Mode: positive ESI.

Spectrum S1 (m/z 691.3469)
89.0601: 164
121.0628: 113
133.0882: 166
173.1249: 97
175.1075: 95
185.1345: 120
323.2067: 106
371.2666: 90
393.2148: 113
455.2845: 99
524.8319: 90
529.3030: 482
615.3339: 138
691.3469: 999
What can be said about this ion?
Fragments with one fitting formula: 89.0601 C4H9O2+. No formula scored well. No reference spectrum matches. Retention 5.9 min.

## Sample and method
Organism or sample type: Homo sapiens
Acquired on: maXis impact HD
Study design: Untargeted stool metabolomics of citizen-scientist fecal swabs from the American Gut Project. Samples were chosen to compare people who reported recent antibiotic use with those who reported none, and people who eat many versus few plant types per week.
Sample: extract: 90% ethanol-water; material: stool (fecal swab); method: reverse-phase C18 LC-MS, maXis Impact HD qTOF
Title: American Gut Phase 1 - Metabolomics
Accession: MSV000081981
